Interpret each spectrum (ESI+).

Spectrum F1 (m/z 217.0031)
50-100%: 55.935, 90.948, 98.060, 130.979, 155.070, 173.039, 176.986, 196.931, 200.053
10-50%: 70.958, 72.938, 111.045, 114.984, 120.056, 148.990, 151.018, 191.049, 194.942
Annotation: Unassigned. RT 51 s.

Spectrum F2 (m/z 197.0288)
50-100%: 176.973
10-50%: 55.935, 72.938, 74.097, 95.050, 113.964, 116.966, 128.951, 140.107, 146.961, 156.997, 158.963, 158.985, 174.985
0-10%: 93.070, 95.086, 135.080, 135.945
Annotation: Reads as inorganic or metal-containing ion. RT 49 s.

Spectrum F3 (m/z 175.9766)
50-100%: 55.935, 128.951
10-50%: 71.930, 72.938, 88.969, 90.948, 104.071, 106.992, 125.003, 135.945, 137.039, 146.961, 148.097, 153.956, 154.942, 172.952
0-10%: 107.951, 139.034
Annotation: Reads as inorganic or metal-containing ion. RT 51 s.

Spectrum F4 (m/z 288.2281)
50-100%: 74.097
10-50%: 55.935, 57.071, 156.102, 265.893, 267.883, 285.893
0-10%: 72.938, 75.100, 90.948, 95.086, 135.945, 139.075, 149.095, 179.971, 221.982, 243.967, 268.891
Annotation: Low-mass fragments fit 156.102 C8H14NO2+, 95.086 C7H11+, 74.097 C4H12N+. Formula candidates: C14H30N3O3+ (40% of fragment height). RT 49 s.

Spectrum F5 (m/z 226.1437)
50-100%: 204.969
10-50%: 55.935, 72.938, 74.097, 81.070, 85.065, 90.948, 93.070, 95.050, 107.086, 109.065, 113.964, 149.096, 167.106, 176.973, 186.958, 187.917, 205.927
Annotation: Composition C12H20NO3+; not identified further. This scan alone may not settle the call. Some main peaks are unassigned, so the spectrum may be mixed. RT 52 s.

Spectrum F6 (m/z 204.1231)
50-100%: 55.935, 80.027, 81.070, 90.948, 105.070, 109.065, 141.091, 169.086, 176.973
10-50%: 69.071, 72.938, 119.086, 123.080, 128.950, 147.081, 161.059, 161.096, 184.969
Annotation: Neutral losses: H2O + NH3 to 169.086. Best ion formula, uncertain: C9H18NO4+. Some main peaks are unassigned, so the spectrum may be mixed. RT 53 s.

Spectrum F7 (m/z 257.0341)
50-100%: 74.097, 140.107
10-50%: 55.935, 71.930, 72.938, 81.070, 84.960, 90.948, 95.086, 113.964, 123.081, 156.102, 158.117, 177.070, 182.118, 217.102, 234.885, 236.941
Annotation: Low-mass fragments fit 81.070 C6H9+. RT 50 s.

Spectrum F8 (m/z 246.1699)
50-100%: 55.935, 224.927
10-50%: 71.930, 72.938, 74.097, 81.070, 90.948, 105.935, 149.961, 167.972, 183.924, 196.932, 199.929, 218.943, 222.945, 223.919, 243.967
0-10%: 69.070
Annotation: Main product ions: 81.070 C6H9+, 69.070 C5H9+. Composition C12H24NO4+; not identified further. Some main peaks are unassigned, so the spectrum may be mixed. RT 52 s.

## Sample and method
Source given for the study: environmental samples
Mass spectrometer: Q Exactive HF
Preparation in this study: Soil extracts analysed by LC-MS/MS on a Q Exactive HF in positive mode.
Method: positive mode LC-MS/MS, Q Exactive HF
Setting: forest
Material: forest soil
Study: Tuebingen Forest Soil Meta-Metabolome
Repository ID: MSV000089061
